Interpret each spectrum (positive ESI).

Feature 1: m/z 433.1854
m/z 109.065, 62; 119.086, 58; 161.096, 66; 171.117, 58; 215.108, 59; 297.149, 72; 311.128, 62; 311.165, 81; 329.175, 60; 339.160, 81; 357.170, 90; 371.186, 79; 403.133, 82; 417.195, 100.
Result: Tentative composition C23H29O8+. This scan alone may not settle the call. RT = 7.3 min.
Peak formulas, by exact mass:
  109.065 = C7H9O+
  119.086 = C9H11+
  161.096 = C11H13O+
  171.117 = C13H15+
  215.108 = C14H15O2+
  297.149 = C19H21O3+
  311.128 = C19H19O4+
  311.165 = C20H23O3+
  329.175 = C20H25O4+
  339.160 = C21H23O4+ loss of C2H6O4
  357.170 = C21H25O5+ loss of C2H4O3
  371.186 = C22H27O5+ loss of CH2O3

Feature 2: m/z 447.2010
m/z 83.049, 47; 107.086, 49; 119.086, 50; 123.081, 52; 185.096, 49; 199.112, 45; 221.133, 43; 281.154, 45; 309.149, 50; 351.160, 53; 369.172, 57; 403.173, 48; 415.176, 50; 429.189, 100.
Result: Ion formula C24H31O8+; adduct and structure open. RT = 7.4 min.
Peak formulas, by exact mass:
  83.049 = C5H7O+
  107.086 = C8H11+
  119.086 = C9H11+
  123.081 = C8H11O+
  185.096 = C13H13O+
  199.112 = C14H15O+
  221.133 = C17H17+
  281.154 = C19H21O2+
  309.149 = C20H21O3+
  351.160 = C22H23O4+ loss of C2H8O4
  415.176 = C23H27O7+ loss of CH4O

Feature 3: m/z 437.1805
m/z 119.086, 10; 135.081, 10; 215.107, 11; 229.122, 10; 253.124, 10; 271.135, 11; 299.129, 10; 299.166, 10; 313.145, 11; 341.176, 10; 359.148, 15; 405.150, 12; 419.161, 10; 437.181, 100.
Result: Likely formula C22H28O9 ([M+H]+, ion C22H29O9+). RT = 7.4 min.
Peak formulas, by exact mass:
  119.086 = C9H11+
  135.081 = C9H11O+
  215.107 = C14H15O2+
  229.122 = C15H17O2+
  299.129 = C18H19O4+
  341.176 = C21H25O4+ loss of CH4O5
  437.181 = precursor

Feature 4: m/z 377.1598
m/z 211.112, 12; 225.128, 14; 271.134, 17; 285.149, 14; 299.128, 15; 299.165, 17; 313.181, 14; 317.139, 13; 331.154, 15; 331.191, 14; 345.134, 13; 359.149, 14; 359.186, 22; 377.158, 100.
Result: Ion formula C20H25O7+; adduct and structure open. Possibly formed in the source. RT = 7.4 min.
Peak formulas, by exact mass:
  211.112 = C15H15O+
  225.128 = C16H17O+
  271.134 = C17H19O3+
  285.149 = C18H21O3+ loss of C2H4O4
  299.128 = C18H19O4+ loss of C2H6O3
  299.165 = C19H23O3+ loss of CH2O4
  317.139 = C18H21O5+ loss of C2H4O2
  331.154 = C19H23O5+ loss of CH2O2
  345.134 = C19H21O6+ loss of CH4O
  359.149 = C20H23O6+ loss of H2O
  377.158 = precursor

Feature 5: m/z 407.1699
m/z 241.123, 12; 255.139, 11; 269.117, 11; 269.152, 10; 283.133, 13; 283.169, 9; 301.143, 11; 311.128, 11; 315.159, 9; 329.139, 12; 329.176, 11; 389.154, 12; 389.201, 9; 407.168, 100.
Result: Likely formula C21H26O8 ([M+H]+, ion C21H27O8+). RT = 7.4 min.
Peak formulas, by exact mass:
  241.123 = C16H17O2+
  255.139 = C17H19O2+
  269.117 = C17H17O3+
  283.133 = C18H19O3+
  283.169 = C19H23O2+
  301.143 = C18H21O4+
  311.128 = C19H19O4+ loss of C2H8O4
  315.159 = C19H23O4+ loss of C2H4O4
  329.139 = C19H21O5+ loss of C2H6O3
  329.176 = C20H25O4+ loss of CH2O4
  407.168 = precursor

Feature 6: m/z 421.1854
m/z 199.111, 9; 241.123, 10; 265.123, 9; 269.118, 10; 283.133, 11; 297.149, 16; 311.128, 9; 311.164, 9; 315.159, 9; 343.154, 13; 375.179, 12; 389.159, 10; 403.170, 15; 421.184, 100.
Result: Likely formula C22H28O8 ([M+H]+, ion C22H29O8+). RT = 7.5 min.
Peak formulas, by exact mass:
  199.111 = C14H15O+
  241.123 = C16H17O2+
  269.118 = C17H17O3+
  283.133 = C18H19O3+
  297.149 = C19H21O3+
  311.128 = C19H19O4+
  311.164 = C20H23O3+
  315.159 = C19H23O4+
  343.154 = C20H23O5+ loss of C2H6O3
  389.159 = C21H25O7+ loss of CH4O
  421.184 = precursor

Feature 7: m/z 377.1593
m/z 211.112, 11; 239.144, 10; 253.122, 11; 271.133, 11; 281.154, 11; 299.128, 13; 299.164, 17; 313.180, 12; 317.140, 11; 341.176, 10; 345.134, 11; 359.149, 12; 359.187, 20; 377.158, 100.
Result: Ion formula C20H25O7+; adduct and structure open. Possibly formed in the source. RT = 7.5 min.
Peak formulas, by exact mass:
  211.112 = C15H15O+
  239.144 = C17H19O+
  253.122 = C17H17O2+
  271.133 = C17H19O3+
  281.154 = C19H21O2+ loss of CH4O5
  299.128 = C18H19O4+ loss of C2H6O3
  299.164 = C19H23O3+ loss of CH2O4
  345.134 = C19H21O6+ loss of CH4O
  359.149 = C20H23O6+ loss of H2O
  377.158 = precursor

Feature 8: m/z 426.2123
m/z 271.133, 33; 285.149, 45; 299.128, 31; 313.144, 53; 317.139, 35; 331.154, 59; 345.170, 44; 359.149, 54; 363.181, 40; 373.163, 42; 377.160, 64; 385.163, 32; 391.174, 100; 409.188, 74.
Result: Likely formula C21H28O8 ([M+NH4]+, ion C21H32NO8+). RT = 7.5 min.
Peak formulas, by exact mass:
  285.149 = C18H21O3+
  299.128 = C18H19O4+
  313.144 = C19H21O4+
  317.139 = C18H21O5+
  331.154 = C19H23O5+ loss of C2H9NO3
  345.170 = C20H25O5+ loss of CH7NO3
  359.149 = C20H23O6+ loss of CH9NO2
  363.181 = C20H27O6+ loss of CH5NO2
  377.160 = C20H25O7+ loss of CH7NO
  409.188 = C21H29O8+ loss of NH3

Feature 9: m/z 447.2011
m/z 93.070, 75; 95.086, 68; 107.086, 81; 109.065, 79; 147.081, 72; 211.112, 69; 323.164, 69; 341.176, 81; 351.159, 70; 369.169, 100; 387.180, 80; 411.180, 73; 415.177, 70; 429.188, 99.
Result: Likely formula C24H30O8 ([M+H]+, ion C24H31O8+). RT = 7.5 min.
Peak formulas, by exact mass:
  93.070 = C7H9+
  95.086 = C7H11+
  107.086 = C8H11+
  109.065 = C7H9O+
  147.081 = C10H11O+
  211.112 = C15H15O+
  323.164 = C21H23O3+
  341.176 = C21H25O4+
  351.159 = C22H23O4+ loss of C2H8O4
  369.169 = C22H25O5+ loss of C2H6O3
  387.180 = C22H27O6+ loss of C2H4O2
  411.180 = C24H27O6+ loss of 2 H2O

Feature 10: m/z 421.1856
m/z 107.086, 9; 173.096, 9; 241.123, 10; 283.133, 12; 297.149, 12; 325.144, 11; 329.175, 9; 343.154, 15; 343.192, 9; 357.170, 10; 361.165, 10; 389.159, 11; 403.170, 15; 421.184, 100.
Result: Likely formula C22H28O8 ([M+H]+, ion C22H29O8+). RT = 7.5 min.
Peak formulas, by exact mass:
  107.086 = C8H11+
  173.096 = C12H13O+
  241.123 = C16H17O2+
  283.133 = C18H19O3+
  297.149 = C19H21O3+
  325.144 = C20H21O4+ loss of C2H8O4
  329.175 = C20H25O4+ loss of C2H4O4
  343.154 = C20H23O5+ loss of C2H6O3
  343.192 = C21H27O4+ loss of CH2O4
  357.170 = C21H25O5+ loss of CH2O2 + H2O
  361.165 = C20H25O6+ loss of C2H4O2
  421.184 = precursor

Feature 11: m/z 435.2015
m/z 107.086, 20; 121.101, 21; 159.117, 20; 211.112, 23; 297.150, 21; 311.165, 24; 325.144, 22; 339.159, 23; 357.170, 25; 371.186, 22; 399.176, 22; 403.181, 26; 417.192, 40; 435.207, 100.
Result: Likely formula C23H30O8 ([M+H]+, ion C23H31O8+). RT = 7.6 min.
Peak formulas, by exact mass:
  107.086 = C8H11+
  121.101 = C9H13+
  159.117 = C12H15+
  211.112 = C15H15O+
  297.150 = C19H21O3+
  311.165 = C20H23O3+
  325.144 = C20H21O4+
  339.159 = C21H23O4+ loss of C2H8O4
  357.170 = C21H25O5+ loss of C2H6O3
  371.186 = C22H27O5+ loss of CH2O2 + H2O
  417.192 = C23H29O7+ loss of H2O
  435.207 = precursor

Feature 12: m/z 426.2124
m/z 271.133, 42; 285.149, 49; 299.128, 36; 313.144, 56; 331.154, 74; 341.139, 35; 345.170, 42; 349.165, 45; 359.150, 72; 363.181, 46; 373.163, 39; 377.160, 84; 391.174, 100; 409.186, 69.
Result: Likely formula C21H28O8 ([M+NH4]+, ion C21H32NO8+). RT = 7.6 min.
Peak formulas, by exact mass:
  285.149 = C18H21O3+
  299.128 = C18H19O4+
  313.144 = C19H21O4+
  331.154 = C19H23O5+ loss of C2H9NO3
  341.139 = C20H21O5+ loss of CH11NO3
  345.170 = C20H25O5+ loss of CH7NO3
  349.165 = C19H25O6+ loss of C2H7NO2
  359.150 = C20H23O6+ loss of CH9NO2
  363.181 = C20H27O6+ loss of CH5NO2
  377.160 = C20H25O7+ loss of CH7NO
  409.186 = C21H29O8+ loss of NH3

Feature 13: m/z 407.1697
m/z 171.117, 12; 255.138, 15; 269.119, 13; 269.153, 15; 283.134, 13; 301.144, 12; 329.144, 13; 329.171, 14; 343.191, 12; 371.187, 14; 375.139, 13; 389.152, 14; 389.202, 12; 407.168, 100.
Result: Tentative composition C21H27O8+. RT = 7.6 min.
Peak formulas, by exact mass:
  171.117 = C13H15+
  255.138 = C17H19O2+
  283.134 = C18H19O3+
  301.144 = C18H21O4+
  407.168 = precursor
Ranked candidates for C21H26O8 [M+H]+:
  Ailantinol A, COC(=O)C(C)C1CC(=O)OC2CC3C(C)=CC(=O)C(O)C3(C)C3C(=O)OCC213, p=0.13
  not listed, p=0.87

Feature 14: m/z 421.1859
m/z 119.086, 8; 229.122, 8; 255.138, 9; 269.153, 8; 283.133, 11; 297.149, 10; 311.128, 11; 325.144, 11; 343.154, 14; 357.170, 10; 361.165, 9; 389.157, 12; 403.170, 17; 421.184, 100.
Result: Likely formula C22H28O8 ([M+H]+, ion C22H29O8+). RT = 7.6 min.
Peak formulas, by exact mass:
  119.086 = C9H11+
  229.122 = C15H17O2+
  255.138 = C17H19O2+
  283.133 = C18H19O3+
  297.149 = C19H21O3+
  311.128 = C19H19O4+
  325.144 = C20H21O4+ loss of C2H8O4
  343.154 = C20H23O5+ loss of C2H6O3
  357.170 = C21H25O5+ loss of CH2O2 + H2O
  361.165 = C20H25O6+ loss of C2H4O2
  421.184 = precursor

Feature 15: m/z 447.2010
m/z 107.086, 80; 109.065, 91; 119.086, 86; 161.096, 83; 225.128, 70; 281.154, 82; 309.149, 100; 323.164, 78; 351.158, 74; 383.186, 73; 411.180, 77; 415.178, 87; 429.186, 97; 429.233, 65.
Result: Likely formula C24H30O8 ([M+H]+, ion C24H31O8+). RT = 7.7 min.
Peak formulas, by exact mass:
  107.086 = C8H11+
  109.065 = C7H9O+
  119.086 = C9H11+
  161.096 = C11H13O+
  225.128 = C16H17O+
  281.154 = C19H21O2+
  309.149 = C20H21O3+
  323.164 = C21H23O3+
  383.186 = C23H27O5+ loss of CH2O2 + H2O
  411.180 = C24H27O6+ loss of 2 H2O

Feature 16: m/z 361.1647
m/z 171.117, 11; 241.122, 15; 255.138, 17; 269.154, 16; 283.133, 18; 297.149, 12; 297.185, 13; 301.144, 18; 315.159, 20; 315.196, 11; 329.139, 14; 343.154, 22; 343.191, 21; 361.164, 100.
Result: Likely formula C20H24O6 ([M+H]+, ion C20H25O6+). RT = 7.7 min.
Peak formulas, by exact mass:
  171.117 = C13H15+
  241.122 = C16H17O2+
  255.138 = C17H19O2+
  269.154 = C18H21O2+ loss of C2H4O4
  283.133 = C18H19O3+ loss of C2H6O3
  297.149 = C19H21O3+ loss of CH2O2 + H2O
  301.144 = C18H21O4+ loss of C2H4O2
  315.159 = C19H23O4+ loss of CH2O2
  329.139 = C19H21O5+ loss of CH4O
  343.154 = C20H23O5+ loss of H2O
  361.164 = precursor

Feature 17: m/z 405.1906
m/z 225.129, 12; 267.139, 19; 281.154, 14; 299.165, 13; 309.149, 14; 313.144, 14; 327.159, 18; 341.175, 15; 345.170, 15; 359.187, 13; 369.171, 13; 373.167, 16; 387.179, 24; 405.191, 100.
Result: Ion formula C22H29O7+; adduct and structure open. RT = 7.7 min.
Peak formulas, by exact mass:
  267.139 = C18H19O2+
  281.154 = C19H21O2+
  299.165 = C19H23O3+
  309.149 = C20H21O3+ loss of C2H8O4
  313.144 = C19H21O4+ loss of C3H8O3
  327.159 = C20H23O4+ loss of C2H6O3
  341.175 = C21H25O4+ loss of CH2O2 + H2O
  345.170 = C20H25O5+ loss of C2H4O2
  369.171 = C22H25O5+ loss of 2 H2O
  405.191 = precursor

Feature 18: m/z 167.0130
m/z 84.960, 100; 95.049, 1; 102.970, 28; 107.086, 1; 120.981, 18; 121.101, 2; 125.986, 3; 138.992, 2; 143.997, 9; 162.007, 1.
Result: Likely inorganic or metal-containing ion. RT = 7.8 min

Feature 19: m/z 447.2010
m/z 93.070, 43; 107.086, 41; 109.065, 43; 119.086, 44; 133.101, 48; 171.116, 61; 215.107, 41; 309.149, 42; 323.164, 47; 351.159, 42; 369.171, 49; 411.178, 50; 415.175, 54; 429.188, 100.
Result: Tentative composition C24H31O8+. RT = 7.8 min.
Peak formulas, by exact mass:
  93.070 = C7H9+
  107.086 = C8H11+
  109.065 = C7H9O+
  119.086 = C9H11+
  133.101 = C10H13+
  171.116 = C13H15+
  215.107 = C14H15O2+
  309.149 = C20H21O3+
  323.164 = C21H23O3+
  351.159 = C22H23O4+ loss of C2H8O4
  369.171 = C22H25O5+ loss of C2H6O3
  415.175 = C23H27O7+ loss of CH4O

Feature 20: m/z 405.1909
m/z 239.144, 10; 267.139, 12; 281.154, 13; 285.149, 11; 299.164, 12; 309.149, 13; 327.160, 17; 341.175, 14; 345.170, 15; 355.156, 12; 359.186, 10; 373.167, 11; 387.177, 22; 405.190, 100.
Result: Likely formula C22H28O7 ([M+H]+, ion C22H29O7+). Class: Prenol lipids. RT = 7.8 min.
Peak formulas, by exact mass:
  239.144 = C17H19O+
  267.139 = C18H19O2+
  281.154 = C19H21O2+
  285.149 = C18H21O3+
  299.164 = C19H23O3+
  309.149 = C20H21O3+ loss of C2H8O4
  327.160 = C20H23O4+ loss of C2H6O3
  341.175 = C21H25O4+ loss of CH2O2 + H2O
  345.170 = C20H25O5+ loss of C2H4O2
  355.156 = C21H23O5+ loss of CH6O2
  359.186 = C21H27O5+ loss of CH2O2
  405.190 = precursor

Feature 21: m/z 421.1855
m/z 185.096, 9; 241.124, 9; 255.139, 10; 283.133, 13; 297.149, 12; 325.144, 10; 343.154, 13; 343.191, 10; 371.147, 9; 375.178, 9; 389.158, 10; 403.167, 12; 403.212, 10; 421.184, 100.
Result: Likely formula C22H28O8 ([M+H]+, ion C22H29O8+). RT = 7.9 min.
Peak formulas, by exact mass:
  185.096 = C13H13O+
  241.124 = C16H17O2+
  255.139 = C17H19O2+
  283.133 = C18H19O3+
  297.149 = C19H21O3+
  325.144 = C20H21O4+ loss of C2H8O4
  343.154 = C20H23O5+ loss of C2H6O3
  343.191 = C21H27O4+ loss of CH2O4
  421.184 = precursor

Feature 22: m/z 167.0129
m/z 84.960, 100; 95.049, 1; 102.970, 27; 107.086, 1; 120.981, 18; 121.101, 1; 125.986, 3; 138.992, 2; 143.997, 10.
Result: Likely inorganic or metal-containing ion. RT = 7.9 min

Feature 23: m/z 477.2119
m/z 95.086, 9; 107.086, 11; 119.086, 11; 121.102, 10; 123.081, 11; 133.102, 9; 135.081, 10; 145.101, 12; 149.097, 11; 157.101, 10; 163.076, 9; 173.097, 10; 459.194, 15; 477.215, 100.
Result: Tentative composition C25H33O9+. This scan alone may not settle the call. RT = 7.9 min.
Peak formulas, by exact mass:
  95.086 = C7H11+
  107.086 = C8H11+
  119.086 = C9H11+
  121.102 = C9H13+
  123.081 = C8H11O+
  133.102 = C10H13+
  135.081 = C9H11O+
  145.101 = C11H13+
  149.097 = C10H13O+
  157.101 = C12H13+
  163.076 = C10H11O2+
  173.097 = C12H13O+
  477.215 = precursor

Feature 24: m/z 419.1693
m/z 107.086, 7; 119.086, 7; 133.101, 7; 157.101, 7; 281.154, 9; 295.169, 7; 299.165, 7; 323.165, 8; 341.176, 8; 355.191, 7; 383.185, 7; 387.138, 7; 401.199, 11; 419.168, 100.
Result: Likely metal adduct ion. RT = 7.9 min

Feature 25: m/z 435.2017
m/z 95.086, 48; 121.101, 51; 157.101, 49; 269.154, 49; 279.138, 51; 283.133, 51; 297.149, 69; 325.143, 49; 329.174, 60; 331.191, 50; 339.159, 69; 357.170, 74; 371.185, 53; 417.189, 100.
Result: Likely formula C23H30O8 ([M+H]+, ion C23H31O8+). Class: Prenol lipids. RT = 7.9 min.
Peak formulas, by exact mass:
  95.086 = C7H11+
  121.101 = C9H13+
  157.101 = C12H13+
  269.154 = C18H21O2+
  283.133 = C18H19O3+
  297.149 = C19H21O3+
  325.143 = C20H21O4+
  329.174 = C20H25O4+
  331.191 = C20H27O4+
  339.159 = C21H23O4+ loss of C2H8O4
  357.170 = C21H25O5+ loss of C2H6O3
  371.185 = C22H27O5+ loss of CH2O2 + H2O

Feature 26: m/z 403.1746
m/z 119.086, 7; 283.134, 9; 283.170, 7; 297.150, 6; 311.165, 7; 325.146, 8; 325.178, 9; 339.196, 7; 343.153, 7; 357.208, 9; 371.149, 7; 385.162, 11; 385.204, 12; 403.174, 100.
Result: Tentative composition C20H28NaO7+. Another ion of the same compound would help confirm this. RT = 7.9 min.
Peak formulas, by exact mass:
  119.086 = C9H11+
  283.134 = C18H19O3+
  283.170 = C19H23O2+
  297.150 = C19H21O3+
  311.165 = C20H23O3+ loss of H5NaO4
  325.178 = C19H26NaO3+ loss of CH2O4
  343.153 = C18H24NaO5+ loss of C2H4O2
  385.162 = C20H26NaO6+ loss of H2O
  403.174 = precursor

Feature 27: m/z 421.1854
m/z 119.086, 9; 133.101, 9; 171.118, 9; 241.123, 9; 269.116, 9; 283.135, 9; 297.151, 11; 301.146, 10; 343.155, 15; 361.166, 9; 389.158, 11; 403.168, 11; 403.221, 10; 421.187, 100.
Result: Likely formula C22H28O8 ([M+H]+, ion C22H29O8+). RT = 8.0 min.
Peak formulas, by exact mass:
  119.086 = C9H11+
  133.101 = C10H13+
  171.118 = C13H15+
  241.123 = C16H17O2+
  343.155 = C20H23O5+ loss of C2H6O3
  361.166 = C20H25O6+ loss of C2H4O2
  421.187 = precursor

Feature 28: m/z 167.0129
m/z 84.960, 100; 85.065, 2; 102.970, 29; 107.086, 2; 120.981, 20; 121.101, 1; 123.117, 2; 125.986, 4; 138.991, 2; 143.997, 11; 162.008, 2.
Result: Likely inorganic or metal-containing ion. RT = 8.0 min

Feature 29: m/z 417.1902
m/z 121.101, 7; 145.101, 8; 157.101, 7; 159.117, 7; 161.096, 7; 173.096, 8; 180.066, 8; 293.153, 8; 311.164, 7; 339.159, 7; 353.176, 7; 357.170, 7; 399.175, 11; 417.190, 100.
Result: Ion formula C23H29O7+; adduct and structure open. This scan alone may not settle the call. RT = 8.0 min.
Peak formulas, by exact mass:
  121.101 = C9H13+
  145.101 = C11H13+
  157.101 = C12H13+
  159.117 = C12H15+
  161.096 = C11H13O+
  173.096 = C12H13O+
  293.153 = C20H21O2+
  311.164 = C20H23O3+
  339.159 = C21H23O4+ loss of C2H6O3
  353.176 = C22H25O4+ loss of CH2O2 + H2O
  357.170 = C21H25O5+ loss of C2H4O2
  417.190 = precursor

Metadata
Source given for the study: environmental samples
MS platform: Q Exactive
Method: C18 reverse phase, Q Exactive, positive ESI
Extract: solid phase extraction (PPL), methanol
Material: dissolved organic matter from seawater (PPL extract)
Project: Lab ETNP 2017 and 2018
Accession: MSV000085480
